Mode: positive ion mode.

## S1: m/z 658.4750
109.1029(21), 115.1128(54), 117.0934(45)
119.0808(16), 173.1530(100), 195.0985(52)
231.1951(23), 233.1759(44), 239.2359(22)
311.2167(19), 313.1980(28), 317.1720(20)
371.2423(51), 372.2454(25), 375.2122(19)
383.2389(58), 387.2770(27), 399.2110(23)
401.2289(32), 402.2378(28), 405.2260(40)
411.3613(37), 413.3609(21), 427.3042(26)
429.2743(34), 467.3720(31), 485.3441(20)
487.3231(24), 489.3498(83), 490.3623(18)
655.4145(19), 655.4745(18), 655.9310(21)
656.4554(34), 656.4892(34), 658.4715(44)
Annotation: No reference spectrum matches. No confident formula. Small ions: 119.0808 C4H11N2O2+, 115.1128 C7H15O+. Retention time: 530 s.

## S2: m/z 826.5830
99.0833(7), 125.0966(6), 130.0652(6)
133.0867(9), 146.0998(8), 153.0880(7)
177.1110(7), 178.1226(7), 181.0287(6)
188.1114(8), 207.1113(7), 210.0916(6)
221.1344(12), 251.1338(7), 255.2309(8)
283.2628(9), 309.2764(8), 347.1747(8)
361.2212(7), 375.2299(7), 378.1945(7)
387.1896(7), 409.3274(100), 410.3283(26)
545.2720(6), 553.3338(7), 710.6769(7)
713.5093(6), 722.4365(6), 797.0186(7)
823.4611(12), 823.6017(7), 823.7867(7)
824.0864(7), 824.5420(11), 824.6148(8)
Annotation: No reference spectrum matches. No confident formula. Small ions: 130.0652 C9H8N+, 125.0966 C8H13O+. Retention time: 526 s.

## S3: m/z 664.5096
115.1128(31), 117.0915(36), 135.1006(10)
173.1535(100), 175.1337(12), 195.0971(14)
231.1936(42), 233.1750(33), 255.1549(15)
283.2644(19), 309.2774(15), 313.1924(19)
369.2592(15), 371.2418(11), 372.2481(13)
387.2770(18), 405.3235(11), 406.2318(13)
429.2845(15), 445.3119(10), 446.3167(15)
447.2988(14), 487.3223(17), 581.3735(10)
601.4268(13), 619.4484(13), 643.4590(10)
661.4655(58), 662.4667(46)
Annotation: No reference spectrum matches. No confident formula. Small ions: 135.1006 C6H15O3+, 117.0915 C6H13O2+, 115.1128 C7H15O+. Retention time: 528 s.

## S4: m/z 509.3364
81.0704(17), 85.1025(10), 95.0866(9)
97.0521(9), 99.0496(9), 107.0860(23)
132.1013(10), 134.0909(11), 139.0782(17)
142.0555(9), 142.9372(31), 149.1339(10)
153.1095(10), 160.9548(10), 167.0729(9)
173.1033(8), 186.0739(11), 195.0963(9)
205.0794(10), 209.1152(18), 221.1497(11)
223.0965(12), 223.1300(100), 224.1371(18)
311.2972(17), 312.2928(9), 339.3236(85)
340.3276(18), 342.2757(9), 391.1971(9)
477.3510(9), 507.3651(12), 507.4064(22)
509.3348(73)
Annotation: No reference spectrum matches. No confident formula. Small ions: 107.0860 C8H11+, 95.0866 C7H11+, 81.0704 C6H9+. Retention time: 505 s.

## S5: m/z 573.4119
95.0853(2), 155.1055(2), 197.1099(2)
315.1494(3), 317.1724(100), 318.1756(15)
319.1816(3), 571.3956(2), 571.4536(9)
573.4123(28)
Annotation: Ion C33H58NaO6+, likely [M+Na]+ of C33H58O6; structure open. Retention time: 514 s.
Fragment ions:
  317.1724 C17H26NaO4+
  573.4123 C33H58NaO6+ (precursor)

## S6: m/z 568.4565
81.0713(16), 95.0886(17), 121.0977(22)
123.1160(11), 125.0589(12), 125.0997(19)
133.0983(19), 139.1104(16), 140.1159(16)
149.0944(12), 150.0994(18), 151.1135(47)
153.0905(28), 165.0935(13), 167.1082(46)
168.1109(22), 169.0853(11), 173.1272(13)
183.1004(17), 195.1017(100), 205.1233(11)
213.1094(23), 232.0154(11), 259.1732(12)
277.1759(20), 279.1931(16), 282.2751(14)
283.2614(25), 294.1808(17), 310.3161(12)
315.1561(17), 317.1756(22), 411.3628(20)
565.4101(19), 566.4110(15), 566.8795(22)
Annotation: Ion formula probably C33H62NO6+. Some main peaks are unassigned, so the spectrum may be mixed. Retention time: 517 s.

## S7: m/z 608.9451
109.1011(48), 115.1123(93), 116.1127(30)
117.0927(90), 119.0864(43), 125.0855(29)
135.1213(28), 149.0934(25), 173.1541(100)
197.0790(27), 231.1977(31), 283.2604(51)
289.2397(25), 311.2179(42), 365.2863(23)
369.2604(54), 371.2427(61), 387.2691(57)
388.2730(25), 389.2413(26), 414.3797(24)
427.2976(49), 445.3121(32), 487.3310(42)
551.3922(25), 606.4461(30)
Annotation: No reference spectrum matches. No confident formula. Small ions: 173.1541 C10H21O2+, 119.0864 C9H11+, 115.1123 C7H15O+, 109.1011 C8H13+. Retention time: 509 s.

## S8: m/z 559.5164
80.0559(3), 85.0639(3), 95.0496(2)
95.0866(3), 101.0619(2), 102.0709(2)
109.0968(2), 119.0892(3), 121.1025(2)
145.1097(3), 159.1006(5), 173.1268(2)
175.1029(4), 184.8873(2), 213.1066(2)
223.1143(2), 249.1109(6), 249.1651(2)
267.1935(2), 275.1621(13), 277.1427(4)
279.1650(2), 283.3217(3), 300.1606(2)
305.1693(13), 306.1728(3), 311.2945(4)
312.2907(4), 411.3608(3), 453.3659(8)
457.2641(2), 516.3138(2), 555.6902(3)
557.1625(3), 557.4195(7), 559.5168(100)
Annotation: Ion formula C34H68N2NaO2+; adduct and structure open. This ion alone may not settle the call. Retention time: 522 s.

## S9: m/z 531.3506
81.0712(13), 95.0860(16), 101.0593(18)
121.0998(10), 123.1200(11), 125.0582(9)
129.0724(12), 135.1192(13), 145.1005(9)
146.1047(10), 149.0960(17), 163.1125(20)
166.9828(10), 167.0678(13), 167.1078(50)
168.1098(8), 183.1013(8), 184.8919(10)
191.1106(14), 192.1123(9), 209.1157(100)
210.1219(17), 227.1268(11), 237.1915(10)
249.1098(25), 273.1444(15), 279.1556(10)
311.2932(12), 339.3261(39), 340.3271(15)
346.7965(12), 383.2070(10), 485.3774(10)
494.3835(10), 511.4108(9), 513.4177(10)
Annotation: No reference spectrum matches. No confident formula. Small ions: 167.1078 C10H15O2+, 163.1125 C11H15O+, 145.1005 C11H13+, 95.0860 C7H11+. Retention time: 506 s.

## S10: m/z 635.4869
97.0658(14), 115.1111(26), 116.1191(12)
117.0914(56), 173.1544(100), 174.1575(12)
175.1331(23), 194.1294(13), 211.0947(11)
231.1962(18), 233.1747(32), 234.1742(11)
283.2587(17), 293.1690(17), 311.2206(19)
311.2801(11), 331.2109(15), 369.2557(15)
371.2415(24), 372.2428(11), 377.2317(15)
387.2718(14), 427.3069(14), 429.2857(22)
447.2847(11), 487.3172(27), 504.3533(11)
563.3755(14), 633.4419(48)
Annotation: Ion formula probably C38H67O7+. A better scan would help confirm this. Retention time: 519 s.
Fragment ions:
  97.0658 C6H9O+
  115.1111 C7H15O+
  117.0914 C6H13O2+
  173.1544 C10H21O2+
  175.1331 C9H19O3+
  194.1294 C12H18O2+•
  231.1962 C13H27O3+
  233.1747 C12H25O4+
  311.2206 C18H31O4+
  331.2109 C17H31O6+
  371.2415 C20H35O6+
  377.2317 C22H33O5+
  387.2718 C21H39O6+
  427.3069 C24H43O6+
  429.2857 C23H41O7+

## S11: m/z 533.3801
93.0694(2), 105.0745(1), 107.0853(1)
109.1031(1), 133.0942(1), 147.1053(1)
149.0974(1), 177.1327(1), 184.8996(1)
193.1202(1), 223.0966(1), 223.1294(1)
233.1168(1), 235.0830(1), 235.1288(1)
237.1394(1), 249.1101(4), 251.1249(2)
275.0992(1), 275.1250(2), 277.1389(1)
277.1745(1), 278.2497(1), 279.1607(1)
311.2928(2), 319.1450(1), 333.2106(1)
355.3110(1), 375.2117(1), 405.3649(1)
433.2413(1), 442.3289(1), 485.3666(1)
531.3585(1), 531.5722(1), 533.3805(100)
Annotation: Ion formula probably C30H54NaO6+. This ion alone may not settle the call. Retention time: 509 s.

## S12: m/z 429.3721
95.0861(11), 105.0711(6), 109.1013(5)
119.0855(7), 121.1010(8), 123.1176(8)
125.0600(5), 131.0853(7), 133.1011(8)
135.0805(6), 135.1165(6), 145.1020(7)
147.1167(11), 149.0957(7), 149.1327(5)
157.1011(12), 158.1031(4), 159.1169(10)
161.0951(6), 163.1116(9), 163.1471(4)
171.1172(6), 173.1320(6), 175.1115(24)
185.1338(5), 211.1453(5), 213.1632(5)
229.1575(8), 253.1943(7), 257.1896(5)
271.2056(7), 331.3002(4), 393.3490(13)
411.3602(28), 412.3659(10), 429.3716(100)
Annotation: [M+H]+ of C29H48O2; a weak lead is CCC(CCC(C)C1CCC2C3C(=O)C=C4CC(O)CCC4(C)C3CCC12C)C(C)C or something close to it. Likely class: Steroids and steroid derivatives. Retention time: 510 s.
Fragment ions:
  95.0861 C7H11+
  109.1013 C8H13+
  119.0855 C9H11+
  121.1010 C9H13+
  123.1176 C9H15+
  125.0600 C7H9O2+
  131.0853 C10H11+
  135.0805 C9H11O+
  135.1165 C10H15+
  145.1020 C11H13+
  147.1167 C11H15+
  149.0957 C10H13O+
  149.1327 C11H17+
  157.1011 C12H13+
  159.1169 C12H15+
  161.0951 C11H13O+
  163.1116 C11H15O+
  171.1172 C13H15+
  173.1320 C13H17+
  175.1115 C12H15O+
  213.1632 C16H21+
  229.1575 C16H21O+
  257.1896 C18H25O+
  271.2056 C19H27O+
  331.3002 C23H39O+ (C6H10O lost)
  411.3602 C29H47O+ (H2O lost)
  429.3716 C29H49O2+ (precursor)
Candidates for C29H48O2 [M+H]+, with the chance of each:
  CCC(CCC(C)C1CCC2C3C(=O)C=C4CC(O)CCC4(C)C3CCC12C)C(C)C: 24%
  6alpha-hydroxystigmast-4-en-3-one, CCC(CCC(C)C1CCC2C3CC(O)C4=CC(=O)CCC4(C)C3CCC12C)C(C)C: 10%
  CCC(CCC(C)C1CCC2C3C(C=O)=C4CC(O)CCC4(C)C3CCC12C)C(C)C: 5%
  not listed: 61%

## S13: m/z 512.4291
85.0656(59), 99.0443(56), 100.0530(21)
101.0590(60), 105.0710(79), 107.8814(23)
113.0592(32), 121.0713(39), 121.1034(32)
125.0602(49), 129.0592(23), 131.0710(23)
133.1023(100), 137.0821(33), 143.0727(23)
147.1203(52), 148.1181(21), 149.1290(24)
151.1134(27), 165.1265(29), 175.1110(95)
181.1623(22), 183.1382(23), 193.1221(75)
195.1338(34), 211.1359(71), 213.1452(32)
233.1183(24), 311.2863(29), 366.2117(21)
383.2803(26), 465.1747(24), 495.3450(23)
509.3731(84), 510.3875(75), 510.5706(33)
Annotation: Ion formula probably C30H58NO5+. A better scan would help confirm this. Retention time: 523 s.

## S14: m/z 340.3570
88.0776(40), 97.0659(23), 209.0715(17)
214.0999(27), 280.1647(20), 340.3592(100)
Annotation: Ion formula probably C22H46NO+. A better scan would help confirm this. Retention time: 514 s.

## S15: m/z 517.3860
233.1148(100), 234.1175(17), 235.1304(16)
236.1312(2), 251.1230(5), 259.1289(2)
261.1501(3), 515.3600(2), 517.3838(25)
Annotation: Ion C30H54NaO5+, likely [M+Na]+ of C30H54O5; structure open. Retention time: 522 s.
Fragment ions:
  233.1148 C12H18NaO3+
  235.1304 C12H20NaO3+
  517.3838 C30H54NaO5+ (precursor)

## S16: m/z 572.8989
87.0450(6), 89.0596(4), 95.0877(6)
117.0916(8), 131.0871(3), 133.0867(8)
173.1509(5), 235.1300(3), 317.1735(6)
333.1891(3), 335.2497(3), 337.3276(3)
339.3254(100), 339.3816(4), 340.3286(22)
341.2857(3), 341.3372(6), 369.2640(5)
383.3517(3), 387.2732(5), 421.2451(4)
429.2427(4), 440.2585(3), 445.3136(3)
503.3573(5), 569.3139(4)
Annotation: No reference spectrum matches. No confident formula. Small ions: 117.0916 C6H13O2+, 87.0450 C4H7O2+. Retention time: 502 s.

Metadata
Species: Homo sapiens
Mass spectrometer: maXis
Sample metadata: extract: methanol 100%; side: Right; treatment: immunosuppressant therapy after organ transplant; clinical group: transplant recipients, chronic illness; method: reverse phase C18, ESI positive, maXis Impact HD; time: clinic visit; material: face skin swab
Data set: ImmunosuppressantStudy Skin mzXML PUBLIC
